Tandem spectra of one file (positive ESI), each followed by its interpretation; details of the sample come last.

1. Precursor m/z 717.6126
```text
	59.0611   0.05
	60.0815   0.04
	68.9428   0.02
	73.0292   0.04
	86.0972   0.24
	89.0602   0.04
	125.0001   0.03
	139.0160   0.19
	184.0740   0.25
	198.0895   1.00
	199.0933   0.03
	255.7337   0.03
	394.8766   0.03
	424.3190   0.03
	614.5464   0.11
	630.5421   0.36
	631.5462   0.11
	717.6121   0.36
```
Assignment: Best ion formula, uncertain: C42H82N2NaO5+. Another ion of the same compound would help confirm this. tR 710 s.

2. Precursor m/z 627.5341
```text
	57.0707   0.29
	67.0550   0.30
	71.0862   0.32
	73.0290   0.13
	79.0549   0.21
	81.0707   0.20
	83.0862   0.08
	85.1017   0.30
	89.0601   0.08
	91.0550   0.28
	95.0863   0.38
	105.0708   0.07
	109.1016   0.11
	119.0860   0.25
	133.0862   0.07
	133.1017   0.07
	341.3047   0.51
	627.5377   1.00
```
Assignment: Best ion formula, uncertain: C39H72NaO4+. Likely class: Glycerolipids. Another ion of the same compound would help confirm this. tR 783 s.

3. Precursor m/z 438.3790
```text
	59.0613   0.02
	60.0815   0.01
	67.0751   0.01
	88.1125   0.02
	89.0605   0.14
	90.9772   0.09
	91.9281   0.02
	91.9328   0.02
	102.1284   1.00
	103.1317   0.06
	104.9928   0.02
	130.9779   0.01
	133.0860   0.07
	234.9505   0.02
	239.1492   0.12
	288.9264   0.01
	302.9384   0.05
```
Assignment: Best ion formula, uncertain: C23H52NO6+. Likely class: Organooxygen compounds. tR 706 s.

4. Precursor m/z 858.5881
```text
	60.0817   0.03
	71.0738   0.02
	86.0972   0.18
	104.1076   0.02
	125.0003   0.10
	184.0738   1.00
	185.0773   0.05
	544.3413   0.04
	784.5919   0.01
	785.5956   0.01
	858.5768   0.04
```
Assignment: Fragment formulas: 184.0738 C5H15NO4P+, 125.0003 C2H6O4P+, 86.0972 C5H12N+. Ion C46H85NO11P+, likely [M+H]+ of C46H84NO11P; structure open. Likely class: Glycerophospholipids. tR 753 s.
Ranked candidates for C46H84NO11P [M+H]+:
  CCC=CCC(C=CC1C2CC(OO2)C1CC=CCCCC(=O)OC(COCCCCCCCCCCCCCCCCCC)COP(=O)([O-])OCC[N+](C)(C)C)OO (5%)
  CCCCCCCCCCCCCCCCCC(=O)OCC(COP(=O)([O-])OCC[N+](C)(C)C)OC(=O)CCCC=CCC1C(O)CC(=O)C1C=CC(O)CCCCC (4%)
  none of these (91%)

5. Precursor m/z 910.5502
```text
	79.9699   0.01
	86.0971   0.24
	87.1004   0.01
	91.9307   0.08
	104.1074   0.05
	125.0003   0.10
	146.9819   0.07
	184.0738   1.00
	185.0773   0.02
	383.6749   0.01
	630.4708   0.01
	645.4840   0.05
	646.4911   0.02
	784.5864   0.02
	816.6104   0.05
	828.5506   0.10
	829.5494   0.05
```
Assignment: Small ions: 104.1074 C5H14NO+, 86.0971 C5H12N+. tR 720 s.

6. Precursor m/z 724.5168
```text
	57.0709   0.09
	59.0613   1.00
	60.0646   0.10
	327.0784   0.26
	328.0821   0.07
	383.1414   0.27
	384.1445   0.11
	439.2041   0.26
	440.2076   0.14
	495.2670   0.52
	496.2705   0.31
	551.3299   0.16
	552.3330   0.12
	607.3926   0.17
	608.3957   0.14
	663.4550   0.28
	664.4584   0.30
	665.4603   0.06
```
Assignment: Candidate ion formulas, none certain: C36H74N3O9S+ (score 0.08, explains 96%). Small ions: 59.0613 C2H7N2+, 57.0709 C4H9+. tR 788 s.

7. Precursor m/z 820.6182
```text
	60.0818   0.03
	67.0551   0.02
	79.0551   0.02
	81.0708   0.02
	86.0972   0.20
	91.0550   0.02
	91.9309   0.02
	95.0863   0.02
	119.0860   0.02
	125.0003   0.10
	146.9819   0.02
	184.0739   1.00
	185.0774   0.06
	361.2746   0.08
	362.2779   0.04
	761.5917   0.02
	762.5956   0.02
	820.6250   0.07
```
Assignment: Main product ions: 361.2746 C23H37O3+, 184.0739 C5H15NO4P+, 125.0003 C2H6O4P+, 86.0972 C5H12N+. Likely the lipid PC O-40:6 (C48H86NO7P, [M+H]+). tR 790 s.

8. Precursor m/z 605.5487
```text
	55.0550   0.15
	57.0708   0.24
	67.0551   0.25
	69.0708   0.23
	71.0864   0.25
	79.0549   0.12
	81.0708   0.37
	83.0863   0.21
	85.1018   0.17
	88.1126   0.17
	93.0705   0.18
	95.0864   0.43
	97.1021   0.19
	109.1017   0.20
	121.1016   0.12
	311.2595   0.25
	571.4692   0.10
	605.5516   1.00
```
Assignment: Main product ions: 311.2595 C19H35O3+, 95.0864 C7H11+, 81.0708 C6H9+. Best ion formula, uncertain: C39H73O4+. tR 763 s.

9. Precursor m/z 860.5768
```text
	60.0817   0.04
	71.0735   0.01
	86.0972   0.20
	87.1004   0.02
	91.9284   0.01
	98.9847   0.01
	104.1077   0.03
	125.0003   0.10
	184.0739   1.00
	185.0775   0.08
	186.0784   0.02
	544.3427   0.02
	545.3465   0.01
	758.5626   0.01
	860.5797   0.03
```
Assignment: Best ion formula, uncertain: C47H84NNaO9P+. Another ion of the same compound would help confirm this. tR 751 s.

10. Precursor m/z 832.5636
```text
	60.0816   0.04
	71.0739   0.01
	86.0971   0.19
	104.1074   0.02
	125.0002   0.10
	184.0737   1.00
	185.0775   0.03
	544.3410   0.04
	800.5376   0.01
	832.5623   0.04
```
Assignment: Main product ions: 184.0737 C5H15NO4P+, 125.0002 C2H6O4P+, 86.0971 C5H12N+. Ion C44H83NO11P+, likely [M+H]+ of C44H82NO11P; structure open. Likely class: Glycerophospholipids. tR 748 s.
Ranked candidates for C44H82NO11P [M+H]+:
  p-isopgf2-pc, CCCCCCCCCCCCCCCC(=O)OCC(COP(=O)([O-])OCC[N+](C)(C)C)OC(=O)CCCC=CCC1C(O)CC(O)C1C=CC(O)CCCCC (11%)
  CCCCCCCCCCCCCCCC(=O)OC(COC(=O)CCCCCCC1C(O)CC(=O)C1C=CC(O)CCCCC)COP(=O)([O-])OCC[N+](C)(C)C (3%)
  none of these (86%)

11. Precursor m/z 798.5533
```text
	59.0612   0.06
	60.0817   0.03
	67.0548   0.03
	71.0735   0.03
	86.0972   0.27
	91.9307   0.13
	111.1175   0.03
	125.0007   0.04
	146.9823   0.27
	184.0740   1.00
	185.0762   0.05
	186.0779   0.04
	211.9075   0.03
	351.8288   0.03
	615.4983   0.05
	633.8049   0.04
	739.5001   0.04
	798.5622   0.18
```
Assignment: Small ions: 86.0972 C5H12N+, 59.0612 C2H7N2+. tR 732 s.

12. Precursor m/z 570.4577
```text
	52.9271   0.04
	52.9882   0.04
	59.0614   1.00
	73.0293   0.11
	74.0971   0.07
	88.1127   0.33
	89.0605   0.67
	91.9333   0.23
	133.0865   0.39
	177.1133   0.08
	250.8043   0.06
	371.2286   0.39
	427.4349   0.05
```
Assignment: Best ion formula, uncertain: C29H64NO9+. This spectrum alone may not be enough to confirm it. tR 704 s.

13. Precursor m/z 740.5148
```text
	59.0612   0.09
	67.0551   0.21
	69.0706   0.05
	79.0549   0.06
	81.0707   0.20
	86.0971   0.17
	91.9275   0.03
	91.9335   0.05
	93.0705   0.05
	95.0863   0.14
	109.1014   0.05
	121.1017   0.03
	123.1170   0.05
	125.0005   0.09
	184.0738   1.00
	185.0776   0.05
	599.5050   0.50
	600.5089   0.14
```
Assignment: Fragment formulas: 599.5050 C39H67O4+, 184.0738 C5H15NO4P+, 81.0707 C6H9+, 67.0551 C5H7+. Best ion formula, uncertain: C41H75NO8P+. Likely class: Glycerophospholipids. tR 720 s.

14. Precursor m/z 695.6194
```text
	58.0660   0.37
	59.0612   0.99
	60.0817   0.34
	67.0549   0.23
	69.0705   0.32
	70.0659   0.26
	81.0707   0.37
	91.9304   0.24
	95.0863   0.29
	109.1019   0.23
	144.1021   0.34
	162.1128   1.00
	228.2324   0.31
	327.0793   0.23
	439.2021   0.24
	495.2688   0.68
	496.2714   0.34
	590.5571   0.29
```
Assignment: Small ions: 81.0707 C6H9+, 59.0612 C2H7N2+, 58.0660 C3H8N+. tR 789 s.

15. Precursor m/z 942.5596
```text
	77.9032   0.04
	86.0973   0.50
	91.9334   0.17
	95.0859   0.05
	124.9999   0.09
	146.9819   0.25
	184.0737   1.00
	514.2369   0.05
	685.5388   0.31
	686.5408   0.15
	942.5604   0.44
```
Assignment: Small ions: 95.0859 C7H11+, 86.0973 C5H12N+. tR 719 s.

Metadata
Organism or sample type: Homo sapiens
Instrument: Q-Exactive
Preparation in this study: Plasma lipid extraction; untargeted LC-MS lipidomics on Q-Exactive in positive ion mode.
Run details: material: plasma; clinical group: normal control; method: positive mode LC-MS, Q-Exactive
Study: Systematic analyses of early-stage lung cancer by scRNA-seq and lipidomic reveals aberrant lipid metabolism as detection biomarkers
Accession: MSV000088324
